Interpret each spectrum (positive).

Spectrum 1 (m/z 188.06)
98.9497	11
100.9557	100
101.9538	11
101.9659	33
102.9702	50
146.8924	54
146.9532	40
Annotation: Likely inorganic or metal-containing ion. tR 1122 s.

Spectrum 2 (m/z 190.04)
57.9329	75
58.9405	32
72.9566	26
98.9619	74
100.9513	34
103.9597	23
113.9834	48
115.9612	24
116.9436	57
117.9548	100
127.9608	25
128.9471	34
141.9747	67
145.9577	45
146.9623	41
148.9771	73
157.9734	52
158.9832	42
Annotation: Likely inorganic or metal-containing ion. tR 1122 s.

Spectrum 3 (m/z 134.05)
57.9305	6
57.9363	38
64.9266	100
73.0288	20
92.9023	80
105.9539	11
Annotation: Likely inorganic or metal-containing ion. tR 1122 s.

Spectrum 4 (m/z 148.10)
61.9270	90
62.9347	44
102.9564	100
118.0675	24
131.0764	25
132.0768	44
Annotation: Likely inorganic or metal-containing ion. This scan alone may not settle the call. tR 1122 s.

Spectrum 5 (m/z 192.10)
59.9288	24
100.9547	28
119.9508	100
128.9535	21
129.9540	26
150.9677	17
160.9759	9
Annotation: Likely inorganic or metal-containing ion. This scan alone may not settle the call. tR 1122 s.

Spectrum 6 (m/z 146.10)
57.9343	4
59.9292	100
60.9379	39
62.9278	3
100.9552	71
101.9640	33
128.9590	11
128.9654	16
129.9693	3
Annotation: Likely inorganic or metal-containing ion. tR 1123 s.

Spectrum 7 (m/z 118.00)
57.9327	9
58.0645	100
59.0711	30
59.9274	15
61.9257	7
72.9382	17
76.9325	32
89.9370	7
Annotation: Likely inorganic or metal-containing ion. This scan alone may not settle the call. tR 1123 s.

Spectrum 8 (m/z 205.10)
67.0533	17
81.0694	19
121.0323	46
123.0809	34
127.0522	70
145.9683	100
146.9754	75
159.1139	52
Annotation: By mass alone: 81.0694 C6H9+. No formula scored well. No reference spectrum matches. tR 1123 s.

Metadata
Sample origin: Mus musculus
Acquired on: ABI Sciex 5600 TripleTOF
Preparation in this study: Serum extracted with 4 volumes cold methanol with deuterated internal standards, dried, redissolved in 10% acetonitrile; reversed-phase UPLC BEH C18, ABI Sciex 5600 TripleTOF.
Genotype: wild type
Material: serum
Treatment: none (chow diet)
Run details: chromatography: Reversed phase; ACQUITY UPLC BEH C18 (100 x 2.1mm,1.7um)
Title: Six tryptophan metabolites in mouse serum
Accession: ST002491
